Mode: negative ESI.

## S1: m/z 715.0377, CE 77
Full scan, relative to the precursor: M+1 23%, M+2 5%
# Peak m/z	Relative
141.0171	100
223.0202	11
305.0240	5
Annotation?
Probably not a sample metabolite as such: salt cluster ion, C18H27O18Na8-. It comes off at 550 s.

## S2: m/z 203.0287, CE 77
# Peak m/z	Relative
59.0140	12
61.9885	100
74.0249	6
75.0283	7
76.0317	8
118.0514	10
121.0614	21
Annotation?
Unassigned. It comes off at 550 s.

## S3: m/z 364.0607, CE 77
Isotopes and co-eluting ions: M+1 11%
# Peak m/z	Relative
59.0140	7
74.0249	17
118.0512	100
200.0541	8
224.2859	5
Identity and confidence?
Formula candidates: C15H14N3O6S-, score 0.27. It comes off at 550 s.

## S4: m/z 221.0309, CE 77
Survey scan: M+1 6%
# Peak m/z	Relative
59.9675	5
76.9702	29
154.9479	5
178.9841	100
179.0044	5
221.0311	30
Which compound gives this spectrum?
Likely inorganic or metal-containing ion. It comes off at 550 s.

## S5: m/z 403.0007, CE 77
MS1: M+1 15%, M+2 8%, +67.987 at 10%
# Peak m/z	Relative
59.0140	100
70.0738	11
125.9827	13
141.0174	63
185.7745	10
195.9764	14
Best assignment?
Probably not a sample metabolite as such: salt cluster ion, C8H15O12PNa3-. A better scan would help confirm this. It comes off at 550 s.

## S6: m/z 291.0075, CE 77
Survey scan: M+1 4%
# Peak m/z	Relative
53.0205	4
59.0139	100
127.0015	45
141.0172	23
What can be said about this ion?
Composition C7H14Cl2N2O4P-; not identified further. A better scan would help confirm this. It comes off at 551 s.

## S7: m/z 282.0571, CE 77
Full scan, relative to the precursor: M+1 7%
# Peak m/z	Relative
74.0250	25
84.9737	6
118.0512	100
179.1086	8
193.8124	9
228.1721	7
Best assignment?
No annotation. It comes off at 551 s.

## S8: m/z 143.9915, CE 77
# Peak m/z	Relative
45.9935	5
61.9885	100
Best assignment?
Probably not a sample metabolite as such: salt cluster ion, C2H3NO5Na-. It comes off at 551 s.

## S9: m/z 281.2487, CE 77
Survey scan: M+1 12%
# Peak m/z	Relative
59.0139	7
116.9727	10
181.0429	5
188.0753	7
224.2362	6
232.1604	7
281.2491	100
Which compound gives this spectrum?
Composition C18H33O2-; not identified further. A better scan would help confirm this. It comes off at 551 s.

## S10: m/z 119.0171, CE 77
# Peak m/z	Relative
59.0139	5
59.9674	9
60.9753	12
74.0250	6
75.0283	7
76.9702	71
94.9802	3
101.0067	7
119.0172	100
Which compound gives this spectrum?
Tentative composition C4H7O2S-. Likely class: Sulfonyls. The spectrum may be mixed. It comes off at 551 s.
Peaks: 59.0139: C2H3O2- | 60.9753: CHOS- | 75.0283: C3H7S- | 76.9702: CHO2S- | 101.0067: C4H5OS- | 119.0172: C4H7O2S- (precursor)

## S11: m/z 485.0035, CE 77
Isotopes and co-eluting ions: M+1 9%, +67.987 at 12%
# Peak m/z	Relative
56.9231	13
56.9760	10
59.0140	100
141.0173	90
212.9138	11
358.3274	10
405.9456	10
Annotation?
Probably not a sample metabolite as such: salt cluster ion, C12H18O12Na4K-. A better scan would help confirm this. It comes off at 551 s.

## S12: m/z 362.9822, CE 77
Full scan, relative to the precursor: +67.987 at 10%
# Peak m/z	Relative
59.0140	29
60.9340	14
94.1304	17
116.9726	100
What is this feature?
Probably not a sample metabolite as such: salt cluster ion, C8H12O8ClNa4-. It comes off at 551 s.

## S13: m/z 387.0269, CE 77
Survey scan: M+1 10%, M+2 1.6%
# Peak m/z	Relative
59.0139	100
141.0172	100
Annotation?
Probably not a sample metabolite as such: salt cluster ion, C10H15O10Na4-. It comes off at 552 s.

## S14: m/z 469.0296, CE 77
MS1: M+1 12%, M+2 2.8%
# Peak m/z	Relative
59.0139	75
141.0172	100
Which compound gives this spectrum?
Probably not a sample metabolite as such: salt cluster ion, C12H18O12Na5-. It comes off at 552 s.

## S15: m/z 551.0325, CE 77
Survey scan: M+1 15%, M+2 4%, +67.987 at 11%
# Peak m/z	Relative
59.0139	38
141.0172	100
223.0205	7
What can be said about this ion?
Probably not a sample metabolite as such: salt cluster ion, C14H21O14Na6-. It comes off at 552 s.

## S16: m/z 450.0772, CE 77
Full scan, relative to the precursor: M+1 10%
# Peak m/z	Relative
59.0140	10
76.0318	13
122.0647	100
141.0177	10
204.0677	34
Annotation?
Formula candidates: C25H15F3NO2S-, score 0.18. It comes off at 553 s.

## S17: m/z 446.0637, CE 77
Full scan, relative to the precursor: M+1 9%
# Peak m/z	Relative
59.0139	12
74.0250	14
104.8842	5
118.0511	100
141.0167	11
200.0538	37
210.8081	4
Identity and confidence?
Unknown. It comes off at 553 s.

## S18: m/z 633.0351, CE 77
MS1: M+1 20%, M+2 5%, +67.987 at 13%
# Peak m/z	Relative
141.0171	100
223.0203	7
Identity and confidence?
Probably not a sample metabolite as such: salt cluster ion, C16H24O16Na7-. It comes off at 553 s.

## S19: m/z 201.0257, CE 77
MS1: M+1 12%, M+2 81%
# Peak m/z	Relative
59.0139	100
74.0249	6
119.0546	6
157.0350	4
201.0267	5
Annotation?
Unassigned. It comes off at 553 s.

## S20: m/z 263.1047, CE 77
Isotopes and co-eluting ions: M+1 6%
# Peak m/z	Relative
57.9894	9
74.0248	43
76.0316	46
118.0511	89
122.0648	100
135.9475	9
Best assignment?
Unknown. It comes off at 553 s.

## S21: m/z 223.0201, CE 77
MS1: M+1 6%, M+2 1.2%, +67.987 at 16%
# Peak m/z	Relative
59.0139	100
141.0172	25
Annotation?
Probably not a sample metabolite as such: salt cluster ion, C6H9O6Na2-. It comes off at 554 s.

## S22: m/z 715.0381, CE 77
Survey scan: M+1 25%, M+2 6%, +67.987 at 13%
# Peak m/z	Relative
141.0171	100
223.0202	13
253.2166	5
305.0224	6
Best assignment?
Probably not a sample metabolite as such: salt cluster ion, C18H27O18Na8-. It comes off at 554 s.

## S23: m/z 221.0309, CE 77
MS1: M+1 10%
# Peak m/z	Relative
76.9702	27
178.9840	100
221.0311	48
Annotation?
Likely inorganic or metal-containing ion. It comes off at 554 s.

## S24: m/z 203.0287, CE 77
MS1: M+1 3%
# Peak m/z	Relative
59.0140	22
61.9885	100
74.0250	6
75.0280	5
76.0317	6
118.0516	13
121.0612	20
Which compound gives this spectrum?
No annotation. It comes off at 554 s.

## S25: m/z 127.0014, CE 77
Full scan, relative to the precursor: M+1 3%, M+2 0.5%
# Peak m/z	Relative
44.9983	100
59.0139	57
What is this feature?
Probably not a sample metabolite as such: salt cluster ion, C3H4O4Na-. It comes off at 554 s.

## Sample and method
Organism or sample type: Escherichia coli
Mass spectrometer: Thermo Orbitrap Exploris 240
Preparation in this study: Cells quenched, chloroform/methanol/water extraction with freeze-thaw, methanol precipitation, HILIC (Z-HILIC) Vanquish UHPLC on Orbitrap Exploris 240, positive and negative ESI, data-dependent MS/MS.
Strain: clinical isolate
Time: 4 h
Material: bacterial cell pellet
Dose: 4x MIC
Title: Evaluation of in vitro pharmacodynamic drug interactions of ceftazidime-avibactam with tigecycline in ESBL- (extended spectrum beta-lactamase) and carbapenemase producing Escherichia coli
